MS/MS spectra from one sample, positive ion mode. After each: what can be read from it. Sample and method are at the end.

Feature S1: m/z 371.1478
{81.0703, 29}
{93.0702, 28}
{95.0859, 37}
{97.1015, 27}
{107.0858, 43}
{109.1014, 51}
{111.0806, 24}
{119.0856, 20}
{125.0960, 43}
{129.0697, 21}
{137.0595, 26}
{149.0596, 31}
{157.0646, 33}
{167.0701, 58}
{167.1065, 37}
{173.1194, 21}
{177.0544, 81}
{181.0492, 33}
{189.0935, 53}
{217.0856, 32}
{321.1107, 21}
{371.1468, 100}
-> Tentative composition C21H23O6+. tR 261 s.
Peak formulas, by exact mass: 371.1468 C21H23O6+ precursor; 321.1107 C20H17O4+ (CH6O2 lost); 217.0856 C13H13O3+; 181.0492 C9H9O4+; 177.0544 C10H9O3+; 167.1065 C10H15O2+; 167.0701 C9H11O3+; 157.0646 C11H9O+; 149.0596 C9H9O2+; 137.0595 C8H9O2+; 129.0697 C10H9+; 119.0856 C9H11+; 111.0806 C7H11O+; 109.1014 C8H13+; 107.0858 C8H11+; 97.1015 C7H13+; 95.0859 C7H11+; 93.0702 C7H9+; 81.0703 C6H9+

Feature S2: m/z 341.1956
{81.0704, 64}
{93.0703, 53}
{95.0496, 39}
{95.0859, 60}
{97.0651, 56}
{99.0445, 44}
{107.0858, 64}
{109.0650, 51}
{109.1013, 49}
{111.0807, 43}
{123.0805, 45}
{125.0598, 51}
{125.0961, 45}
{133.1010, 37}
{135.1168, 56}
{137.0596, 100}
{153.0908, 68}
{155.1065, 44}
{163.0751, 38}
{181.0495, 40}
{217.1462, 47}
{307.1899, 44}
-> Tentative composition C18H29O6+. Another ion of the same compound would help confirm this. tR 241 s.
Peak formulas, by exact mass: 181.0495 C9H9O4+; 163.0751 C10H11O2+; 155.1065 C9H15O2+; 137.0596 C8H9O2+; 135.1168 C10H15+; 125.0598 C7H9O2+; 111.0807 C7H11O+; 109.1013 C8H13+; 109.0650 C7H9O+; 107.0858 C8H11+; 99.0445 C5H7O2+; 97.0651 C6H9O+; 95.0859 C7H11+; 95.0496 C6H7O+; 93.0703 C7H9+; 81.0704 C6H9+

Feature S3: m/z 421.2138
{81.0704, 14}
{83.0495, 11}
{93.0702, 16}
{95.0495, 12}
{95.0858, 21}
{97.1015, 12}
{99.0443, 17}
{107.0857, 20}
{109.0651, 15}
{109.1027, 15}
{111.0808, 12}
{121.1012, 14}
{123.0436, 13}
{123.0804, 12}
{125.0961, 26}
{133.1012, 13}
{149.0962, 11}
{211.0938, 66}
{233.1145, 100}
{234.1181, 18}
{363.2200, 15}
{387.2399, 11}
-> By mass alone: 111.0808 C7H11O+, 109.0651 C7H9O+, 107.0857 C8H11+, 99.0443 C5H7O2+, 97.1015 C7H13+, 95.0858 C7H11+, 95.0495 C6H7O+, 93.0702 C7H9+, 83.0495 C5H7O+, 81.0704 C6H9+. tR 260 s.

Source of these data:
Source given for the study: drinking fountain
Acquired on: Q Exactive
Preparation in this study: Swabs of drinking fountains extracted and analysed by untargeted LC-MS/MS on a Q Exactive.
Material: drinking fountain swab
Setting: public drinking fountain
Title: Wide MS Course Human Habitat Group 5
Repository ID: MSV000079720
